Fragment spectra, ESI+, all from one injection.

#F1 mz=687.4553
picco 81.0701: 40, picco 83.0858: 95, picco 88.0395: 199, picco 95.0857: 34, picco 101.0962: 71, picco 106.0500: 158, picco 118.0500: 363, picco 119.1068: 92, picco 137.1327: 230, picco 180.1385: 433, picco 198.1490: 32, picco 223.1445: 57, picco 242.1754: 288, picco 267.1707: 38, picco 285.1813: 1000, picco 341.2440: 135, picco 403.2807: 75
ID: Likely formula C34H62N4O10 ([M+H]+, ion C34H63N4O10+). Class: Carboxylic acids and derivatives. Confidence 0.82. RT = 4.9 min.
Annotated peaks: 403.2807 C20H39N2O6+; 341.2440 C18H33N2O4+; 285.1813 C14H25N2O4+; 242.1754 C13H24NO3+; 223.1445 C12H19N2O2+; 180.1385 C11H18NO+; 137.1327 C10H17+; 119.1068 C6H15O2+; 118.0500 C4H8NO3+; 106.0500 C3H8NO3+; 101.0962 C6H13O+; 88.0395 C3H6NO2+; 83.0858 C6H11+; 81.0701 C6H9+
Candidates for C34H62N4O10 [M+H]+, with the chance of each: 0.15 CC1(C)CC(NC(=O)OCCCCCCOC(=O)NC2CC(C)(C)CC(C)(CNC(=O)OCCO)C2)CC(C)(CNC(=O)OCCO)C1 (in silico); 0.03 CC1(C)CC(NC(=O)OCCO)CC(C)(CNC(=O)OCCCCCCOC(=O)NCC2(C)CC(NC(=O)OCCO)CC(C)(C)C2)C1 (in silico); 0.82 not listed

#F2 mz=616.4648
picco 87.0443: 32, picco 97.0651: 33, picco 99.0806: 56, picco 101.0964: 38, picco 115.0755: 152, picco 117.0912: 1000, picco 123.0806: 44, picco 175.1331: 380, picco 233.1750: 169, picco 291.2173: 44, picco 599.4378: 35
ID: Tentatively PPG (10), CC(O)COC(C)COC(C)COC(C)COC(C)COC(C)COC(C)COC(C)COC(C)COC(C)CO (C30H62O11, [M+NH4]+). Confidence 0.68. RT = 5.0 min.
Annotated peaks: 291.2173 C15H31O5+; 233.1750 C12H25O4+; 175.1331 C9H19O3+; 123.0806 C8H11O+; 117.0912 C6H13O2+; 115.0755 C6H11O2+; 99.0806 C6H11O+
Candidates for C30H62O11 [M+NH4]+, with the chance of each: 0.68 PPG (10), CC(O)COC(C)COC(C)COC(C)COC(C)COC(C)COC(C)COC(C)COC(C)COC(C)CO; 0.07 CC(O)COC(C)COC(C)COC(C)COC(C)COCC(C)OCC(C)OCC(C)OCC(C)OCC(C)O; 0.25 not listed

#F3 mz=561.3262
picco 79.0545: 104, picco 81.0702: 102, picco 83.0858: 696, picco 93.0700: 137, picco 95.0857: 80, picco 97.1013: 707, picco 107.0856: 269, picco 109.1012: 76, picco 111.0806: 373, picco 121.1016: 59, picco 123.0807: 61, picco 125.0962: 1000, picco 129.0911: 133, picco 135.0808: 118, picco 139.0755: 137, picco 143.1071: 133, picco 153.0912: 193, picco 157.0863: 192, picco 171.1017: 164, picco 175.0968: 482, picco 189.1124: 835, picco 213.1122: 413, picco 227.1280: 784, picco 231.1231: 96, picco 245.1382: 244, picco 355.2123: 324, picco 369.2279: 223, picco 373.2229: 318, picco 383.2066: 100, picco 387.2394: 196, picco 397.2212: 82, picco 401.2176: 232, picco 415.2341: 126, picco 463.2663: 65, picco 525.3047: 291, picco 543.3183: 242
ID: Tentative composition C28H49O11+. RT = 5.0 min.
Annotated peaks: 543.3183 C28H47O10+ (loss of H2O); 525.3047 C28H45O9+ (loss of 2 H2O); 415.2341 C21H35O8+; 401.2176 C20H33O8+; 397.2212 C21H33O7+; 387.2394 C20H35O7+; 383.2066 C20H31O7+; 373.2229 C19H33O7+; 369.2279 C20H33O6+; 355.2123 C19H31O6+; 245.1382 C12H21O5+; 231.1231 C11H19O5+; 227.1280 C12H19O4+; 213.1122 C11H17O4+; 189.1124 C9H17O4+; 175.0968 C8H15O4+; 171.1017 C9H15O3+; 157.0863 C8H13O3+; 153.0912 C9H13O2+; 143.1071 C8H15O2+; 139.0755 C8H11O2+; 135.0808 C9H11O+; 129.0911 C7H13O2+; 125.0962 C8H13O+; 123.0807 C8H11O+; 121.1016 C9H13+; 111.0806 C7H11O+; 109.1012 C8H13+; 107.0856 C8H11+; 97.1013 C7H13+; 95.0857 C7H11+; 93.0700 C7H9+; 83.0858 C6H11+; 81.0702 C6H9+; 79.0545 C6H7+

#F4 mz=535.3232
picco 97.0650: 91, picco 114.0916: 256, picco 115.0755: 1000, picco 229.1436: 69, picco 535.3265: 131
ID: Tentative composition C28H48NaO8+. This scan alone may not settle the call. Confidence 0.60. RT = 5.0 min.
Annotated peaks: 535.3265 precursor; 229.1436 C12H21O4+; 115.0755 C6H11O2+; 97.0650 C6H9O+

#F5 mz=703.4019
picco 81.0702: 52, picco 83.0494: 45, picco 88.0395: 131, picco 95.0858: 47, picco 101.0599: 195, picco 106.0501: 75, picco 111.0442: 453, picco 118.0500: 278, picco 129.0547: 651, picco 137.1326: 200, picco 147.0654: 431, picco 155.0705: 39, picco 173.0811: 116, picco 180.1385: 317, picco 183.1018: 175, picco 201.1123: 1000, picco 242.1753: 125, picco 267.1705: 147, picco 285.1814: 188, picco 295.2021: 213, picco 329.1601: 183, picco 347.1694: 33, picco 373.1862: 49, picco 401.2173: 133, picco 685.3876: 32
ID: Tentative formulas, best first: C34H59N2O13+ (100% of fragment height). By mass alone: 137.1326 C10H17+, 129.0547 C6H9O3+, 118.0500 C4H8NO3+, 111.0442 C6H7O2+, 106.0501 C3H8NO3+, 101.0599 C5H9O2+, 88.0395 C3H6NO2+, 81.0702 C6H9+. RT = 5.0 min

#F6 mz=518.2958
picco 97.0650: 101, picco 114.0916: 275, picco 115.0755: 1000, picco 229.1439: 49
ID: Tentative composition C23H45NNaO10+. This ion alone may not settle the call. Confidence 0.54. RT = 5.0 min.
Annotated peaks: 229.1439 C12H21O4+; 115.0755 C6H11O2+; 114.0916 C6H12NO+; 97.0650 C6H9O+

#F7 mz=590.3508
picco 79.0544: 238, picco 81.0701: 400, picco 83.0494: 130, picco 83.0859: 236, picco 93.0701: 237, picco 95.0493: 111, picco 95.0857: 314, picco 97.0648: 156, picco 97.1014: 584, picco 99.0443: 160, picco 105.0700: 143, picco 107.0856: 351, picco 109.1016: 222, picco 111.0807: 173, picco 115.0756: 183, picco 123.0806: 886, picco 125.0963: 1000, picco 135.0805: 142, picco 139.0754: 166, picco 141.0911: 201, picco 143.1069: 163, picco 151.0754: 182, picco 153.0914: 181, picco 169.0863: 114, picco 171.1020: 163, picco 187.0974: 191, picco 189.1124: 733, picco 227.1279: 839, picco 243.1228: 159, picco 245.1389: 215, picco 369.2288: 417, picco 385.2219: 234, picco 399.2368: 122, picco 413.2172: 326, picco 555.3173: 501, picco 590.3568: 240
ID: Tentative composition C29H52NO11+. Confidence 0.67. RT = 5.0 min.
Annotated peaks: 590.3568 precursor; 555.3173 C29H47O10+ (loss of H2O + NH3); 413.2172 C21H33O8+; 399.2368 C21H35O7+; 385.2219 C20H33O7+; 369.2288 C20H33O6+; 245.1389 C12H21O5+; 243.1228 C12H19O5+; 227.1279 C12H19O4+; 189.1124 C9H17O4+; 187.0974 C9H15O4+; 171.1020 C9H15O3+; 169.0863 C9H13O3+; 153.0914 C9H13O2+; 151.0754 C9H11O2+; 143.1069 C8H15O2+; 141.0911 C8H13O2+; 139.0754 C8H11O2+; 135.0805 C9H11O+; 125.0963 C8H13O+; 123.0806 C8H11O+; 115.0756 C6H11O2+; 111.0807 C7H11O+; 109.1016 C8H13+; 107.0856 C8H11+; 105.0700 C8H9+; 99.0443 C5H7O2+; 97.1014 C7H13+; 97.0648 C6H9O+; 95.0857 C7H11+; 95.0493 C6H7O+; 93.0701 C7H9+; 83.0859 C6H11+; 83.0494 C5H7O+; 81.0701 C6H9+; 79.0544 C6H7+

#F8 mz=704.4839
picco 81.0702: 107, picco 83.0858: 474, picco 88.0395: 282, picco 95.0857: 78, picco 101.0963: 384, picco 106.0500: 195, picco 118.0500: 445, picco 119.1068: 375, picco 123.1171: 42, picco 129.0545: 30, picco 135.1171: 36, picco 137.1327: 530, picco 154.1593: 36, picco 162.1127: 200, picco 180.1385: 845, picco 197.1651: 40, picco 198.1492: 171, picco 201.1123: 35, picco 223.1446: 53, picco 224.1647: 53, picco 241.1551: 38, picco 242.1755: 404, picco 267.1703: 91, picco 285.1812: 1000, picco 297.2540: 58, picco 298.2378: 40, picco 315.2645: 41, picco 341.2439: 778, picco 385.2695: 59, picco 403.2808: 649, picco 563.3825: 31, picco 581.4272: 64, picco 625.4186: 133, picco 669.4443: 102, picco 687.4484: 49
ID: Tentative formulas, best first: C39H66N3O8+ (94% of fragment height). By mass alone: 162.1127 C7H16NO3+, 137.1327 C10H17+, 119.1068 C6H15O2+, 118.0500 C4H8NO3+, 106.0500 C3H8NO3+, 101.0963 C6H13O+, 95.0857 C7H11+, 88.0395 C3H6NO2+, 83.0858 C6H11+, 81.0702 C6H9+. RT = 5.0 min

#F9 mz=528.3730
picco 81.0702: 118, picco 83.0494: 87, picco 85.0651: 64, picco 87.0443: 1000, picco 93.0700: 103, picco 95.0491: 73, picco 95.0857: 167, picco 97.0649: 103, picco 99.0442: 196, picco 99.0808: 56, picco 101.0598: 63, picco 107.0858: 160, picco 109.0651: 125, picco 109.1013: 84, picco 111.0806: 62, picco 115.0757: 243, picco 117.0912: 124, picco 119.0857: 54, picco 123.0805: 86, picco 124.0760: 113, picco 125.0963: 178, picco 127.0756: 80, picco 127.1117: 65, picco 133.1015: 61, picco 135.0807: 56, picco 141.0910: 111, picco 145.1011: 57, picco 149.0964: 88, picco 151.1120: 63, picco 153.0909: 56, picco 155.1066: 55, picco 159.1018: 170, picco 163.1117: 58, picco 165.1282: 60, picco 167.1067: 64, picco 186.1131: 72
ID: Tentative formulas, best first: C29H54NO5S+ (100% of fragment height); C25H54NO10+ (100% of fragment height). If C29H54NO5S+: fragments: 186.1131 C9H16NO3+, 167.1067 C10H15O2+, 165.1282 C11H17O+, 163.1117 C11H15O+, 159.1018 C8H15O3+, 155.1066 C9H15O2+, 153.0909 C9H13O2+, 151.1120 C10H15O+, 149.0964 C10H13O+, 145.1011 C11H13+, 141.0910 C8H13O2+, 135.0807 C9H11O+, 133.1015 C10H13+, 127.1117 C8H15O+, 127.0756 C7H11O2+, 125.0963 C8H13O+, 124.0760 C7H10NO+, 123.0805 C8H11O+, 119.0857 C9H11+, 117.0912 C6H13O2+, 115.0757 C6H11O2+, 111.0806 C7H11O+, 109.1013 C8H13+, 109.0651 C7H9O+, 107.0858 C8H11+, 101.0598 C5H9O2+, 99.0808 C6H11O+, 99.0442 C5H7O2+, 97.0649 C6H9O+, 95.0857 C7H11+, 95.0491 C6H7O+, 93.0700 C7H9+, 87.0443 C4H7O2+, 85.0651 C5H9O+, 83.0494 C5H7O+, 81.0702 C6H9+. RT = 5.0 min

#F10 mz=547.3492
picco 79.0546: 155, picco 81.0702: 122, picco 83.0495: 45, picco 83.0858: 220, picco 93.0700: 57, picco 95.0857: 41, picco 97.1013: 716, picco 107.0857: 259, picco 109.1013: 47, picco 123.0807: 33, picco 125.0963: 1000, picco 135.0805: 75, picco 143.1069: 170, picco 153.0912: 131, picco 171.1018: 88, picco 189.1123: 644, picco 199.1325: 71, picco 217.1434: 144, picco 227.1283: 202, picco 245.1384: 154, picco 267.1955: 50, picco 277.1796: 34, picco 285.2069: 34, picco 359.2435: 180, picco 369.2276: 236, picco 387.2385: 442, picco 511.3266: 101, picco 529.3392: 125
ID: Likely formula C28H50O10 ([M+H]+, ion C28H51O10+). Confidence 0.84. RT = 5.0 min.
Annotated peaks: 529.3392 C28H49O9+ (loss of H2O); 511.3266 C28H47O8+ (loss of 2 H2O); 387.2385 C20H35O7+; 369.2276 C20H33O6+; 359.2435 C19H35O6+; 267.1955 C16H27O3+; 245.1384 C12H21O5+; 227.1283 C12H19O4+; 217.1434 C11H21O4+; 199.1325 C11H19O3+; 189.1123 C9H17O4+; 171.1018 C9H15O3+; 153.0912 C9H13O2+; 143.1069 C8H15O2+; 135.0805 C9H11O+; 125.0963 C8H13O+; 109.1013 C8H13+; 107.0857 C8H11+; 97.1013 C7H13+; 95.0857 C7H11+; 93.0700 C7H9+; 83.0858 C6H11+; 83.0495 C5H7O+; 81.0702 C6H9+; 79.0546 C6H7+

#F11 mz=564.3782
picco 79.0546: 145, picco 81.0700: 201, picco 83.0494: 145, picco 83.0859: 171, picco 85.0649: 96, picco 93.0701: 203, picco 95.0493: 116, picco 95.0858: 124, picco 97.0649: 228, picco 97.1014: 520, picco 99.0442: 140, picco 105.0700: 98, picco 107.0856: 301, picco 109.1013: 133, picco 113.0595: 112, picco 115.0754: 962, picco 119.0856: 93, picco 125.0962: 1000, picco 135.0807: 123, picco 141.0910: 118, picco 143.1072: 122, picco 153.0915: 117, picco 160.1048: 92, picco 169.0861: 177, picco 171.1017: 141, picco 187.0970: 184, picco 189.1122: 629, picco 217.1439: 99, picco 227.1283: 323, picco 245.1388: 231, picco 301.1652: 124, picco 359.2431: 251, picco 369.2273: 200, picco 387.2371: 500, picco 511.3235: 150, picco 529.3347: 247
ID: By mass alone: 171.1017 C9H15O3+, 153.0915 C9H13O2+, 143.1072 C8H15O2+, 141.0910 C8H13O2+, 135.0807 C9H11O+, 125.0962 C8H13O+, 119.0856 C9H11+, 115.0754 C6H11O2+, 109.1013 C8H13+, 107.0856 C8H11+, 105.0700 C8H9+, 99.0442 C5H7O2+, 97.1014 C7H13+, 97.0649 C6H9O+, 95.0858 C7H11+, 95.0493 C6H7O+, 93.0701 C7H9+, 85.0649 C5H9O+, 83.0859 C6H11+, 83.0494 C5H7O+, 81.0700 C6H9+, 79.0546 C6H7+. RT = 5.0 min

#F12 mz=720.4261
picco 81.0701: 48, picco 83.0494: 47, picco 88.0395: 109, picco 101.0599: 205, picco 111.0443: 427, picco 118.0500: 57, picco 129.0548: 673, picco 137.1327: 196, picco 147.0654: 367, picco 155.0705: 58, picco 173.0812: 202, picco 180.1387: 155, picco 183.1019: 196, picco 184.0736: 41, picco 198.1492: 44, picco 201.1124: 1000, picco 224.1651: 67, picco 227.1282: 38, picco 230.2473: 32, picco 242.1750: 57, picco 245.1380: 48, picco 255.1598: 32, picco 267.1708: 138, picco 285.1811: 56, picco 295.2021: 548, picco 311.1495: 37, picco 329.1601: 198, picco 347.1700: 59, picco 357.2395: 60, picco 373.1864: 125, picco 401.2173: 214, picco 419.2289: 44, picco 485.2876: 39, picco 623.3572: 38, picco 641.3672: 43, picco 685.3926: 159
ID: Tentative composition C34H62N3O13+. Confidence 0.64. RT = 5.0 min.
Annotated peaks: 685.3926 C34H57N2O12+ (loss of H2O + NH3); 641.3672 C32H53N2O11+ (loss of C2H9NO2); 419.2289 C20H35O9+; 401.2173 C20H33O8+; 373.1864 C18H29O8+; 357.2395 C18H33N2O5+; 347.1700 C16H27O8+; 329.1601 C16H25O7+; 295.2021 C16H27N2O3+; 285.1811 C14H25N2O4+; 267.1708 C14H23N2O3+; 245.1380 C12H21O5+; 242.1750 C13H24NO3+; 224.1651 C13H22NO2+; 201.1124 C10H17O4+; 198.1492 C11H20NO2+; 183.1019 C10H15O3+; 180.1387 C11H18NO+; 173.0812 C8H13O4+; 155.0705 C8H11O3+; 147.0654 C6H11O4+; 137.1327 C10H17+; 129.0548 C6H9O3+; 118.0500 C4H8NO3+; 111.0443 C6H7O2+; 101.0599 C5H9O2+; 88.0395 C3H6NO2+; 83.0494 C5H7O+; 81.0701 C6H9+

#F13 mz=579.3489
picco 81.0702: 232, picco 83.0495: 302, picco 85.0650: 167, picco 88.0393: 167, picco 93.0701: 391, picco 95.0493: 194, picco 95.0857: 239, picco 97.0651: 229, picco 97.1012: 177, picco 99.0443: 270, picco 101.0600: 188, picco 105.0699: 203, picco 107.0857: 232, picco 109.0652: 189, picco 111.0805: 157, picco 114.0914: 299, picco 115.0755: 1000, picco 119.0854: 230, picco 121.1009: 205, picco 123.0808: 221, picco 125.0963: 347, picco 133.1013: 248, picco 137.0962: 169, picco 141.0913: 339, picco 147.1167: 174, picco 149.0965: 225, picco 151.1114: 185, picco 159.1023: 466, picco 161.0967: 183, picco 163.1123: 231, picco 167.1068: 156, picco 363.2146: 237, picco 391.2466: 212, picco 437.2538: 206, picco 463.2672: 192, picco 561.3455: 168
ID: Tentative formulas, best first: C27H51N2O11+ (96% of fragment height). By mass alone: 163.1123 C11H15O+, 159.1023 C8H15O3+, 149.0965 C10H13O+, 147.1167 C11H15+, 141.0913 C8H13O2+, 137.0962 C9H13O+, 133.1013 C10H13+, 125.0963 C8H13O+, 123.0808 C8H11O+, 121.1009 C9H13+, 119.0854 C9H11+, 115.0755 C6H11O2+, 114.0914 C6H12NO+, 111.0805 C7H11O+, 109.0652 C7H9O+, 107.0857 C8H11+, 105.0699 C8H9+, 101.0600 C5H9O2+, 99.0443 C5H7O2+, 97.1012 C7H13+, 97.0651 C6H9O+, 95.0857 C7H11+, 95.0493 C6H7O+, 93.0701 C7H9+, 88.0393 C3H6NO2+, 85.0650 C5H9O+, 83.0495 C5H7O+, 81.0702 C6H9+. RT = 5.0 min

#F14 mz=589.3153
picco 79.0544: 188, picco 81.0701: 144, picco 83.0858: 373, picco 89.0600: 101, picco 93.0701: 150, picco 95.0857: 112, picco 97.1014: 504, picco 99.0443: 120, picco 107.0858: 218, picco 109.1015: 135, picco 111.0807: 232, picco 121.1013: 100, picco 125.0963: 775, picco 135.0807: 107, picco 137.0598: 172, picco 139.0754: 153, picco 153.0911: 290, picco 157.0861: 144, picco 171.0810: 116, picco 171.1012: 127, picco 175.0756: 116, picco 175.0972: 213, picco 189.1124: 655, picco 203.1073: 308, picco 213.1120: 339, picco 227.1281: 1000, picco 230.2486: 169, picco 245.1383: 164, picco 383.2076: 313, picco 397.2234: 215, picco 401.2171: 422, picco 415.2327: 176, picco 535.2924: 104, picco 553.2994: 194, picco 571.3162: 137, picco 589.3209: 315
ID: Tentative formulas, best first: C29H50O10P+ (96% of fragment height); C31H45N2O9+ (96% of fragment height). By mass alone: 157.0861 C8H13O3+, 135.0807 C9H11O+, 125.0963 C8H13O+, 121.1013 C9H13+, 111.0807 C7H11O+, 109.1015 C8H13+, 107.0858 C8H11+, 99.0443 C5H7O2+, 97.1014 C7H13+, 95.0857 C7H11+, 93.0701 C7H9+, 89.0600 C4H9O2+, 83.0858 C6H11+, 81.0701 C6H9+, 79.0544 C6H7+. RT = 5.1 min

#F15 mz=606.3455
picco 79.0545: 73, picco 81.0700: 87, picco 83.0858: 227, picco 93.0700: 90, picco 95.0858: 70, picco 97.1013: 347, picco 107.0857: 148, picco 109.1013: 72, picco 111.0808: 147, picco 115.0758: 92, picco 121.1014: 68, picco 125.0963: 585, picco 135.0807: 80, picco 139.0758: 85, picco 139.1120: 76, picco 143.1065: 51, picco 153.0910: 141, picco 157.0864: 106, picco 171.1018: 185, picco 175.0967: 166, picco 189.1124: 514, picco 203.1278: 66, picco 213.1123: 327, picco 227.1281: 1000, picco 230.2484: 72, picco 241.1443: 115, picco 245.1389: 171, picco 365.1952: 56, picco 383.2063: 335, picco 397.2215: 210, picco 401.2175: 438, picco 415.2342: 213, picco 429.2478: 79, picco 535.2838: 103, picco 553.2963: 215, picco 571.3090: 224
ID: Tentative composition C29H52NO12+. RT = 5.1 min.
Annotated peaks: 429.2478 C22H37O8+; 415.2342 C21H35O8+; 401.2175 C20H33O8+; 397.2215 C21H33O7+; 383.2063 C20H31O7+; 245.1389 C12H21O5+; 241.1443 C13H21O4+; 230.2484 C14H32NO+; 227.1281 C12H19O4+; 213.1123 C11H17O4+; 203.1278 C10H19O4+; 189.1124 C9H17O4+; 175.0967 C8H15O4+; 171.1018 C9H15O3+; 157.0864 C8H13O3+; 153.0910 C9H13O2+; 143.1065 C8H15O2+; 139.1120 C9H15O+; 139.0758 C8H11O2+; 135.0807 C9H11O+; 125.0963 C8H13O+; 121.1014 C9H13+; 115.0758 C6H11O2+; 111.0808 C7H11O+; 109.1013 C8H13+; 107.0857 C8H11+; 97.1013 C7H13+; 95.0858 C7H11+; 93.0700 C7H9+; 83.0858 C6H11+; 81.0700 C6H9+; 79.0545 C6H7+

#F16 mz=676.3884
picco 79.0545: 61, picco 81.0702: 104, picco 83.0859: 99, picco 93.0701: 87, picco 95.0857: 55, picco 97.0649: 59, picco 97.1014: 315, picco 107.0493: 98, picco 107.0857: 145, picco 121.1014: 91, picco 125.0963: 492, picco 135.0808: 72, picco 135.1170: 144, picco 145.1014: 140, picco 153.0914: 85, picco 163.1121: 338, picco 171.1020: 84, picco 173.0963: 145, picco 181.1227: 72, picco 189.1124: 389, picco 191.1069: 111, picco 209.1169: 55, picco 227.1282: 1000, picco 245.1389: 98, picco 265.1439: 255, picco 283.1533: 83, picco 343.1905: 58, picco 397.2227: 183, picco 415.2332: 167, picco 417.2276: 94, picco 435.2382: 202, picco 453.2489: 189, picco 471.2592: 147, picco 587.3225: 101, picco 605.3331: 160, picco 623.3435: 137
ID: Tentative formulas, best first: C33H58NO13+ (95% of fragment height). By mass alone: 171.1020 C9H15O3+, 163.1121 C11H15O+, 145.1014 C11H13+, 135.1170 C10H15+, 135.0808 C9H11O+, 125.0963 C8H13O+, 121.1014 C9H13+, 107.0857 C8H11+, 107.0493 C7H7O+, 97.1014 C7H13+, 97.0649 C6H9O+, 95.0857 C7H11+, 93.0701 C7H9+, 83.0859 C6H11+, 81.0702 C6H9+, 79.0545 C6H7+. RT = 5.1 min

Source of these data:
Organism listed for the study: Homo sapiens
Instrument: Q Exactive
Sample: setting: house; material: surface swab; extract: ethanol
Study: Homechem LCMS data
MassIVE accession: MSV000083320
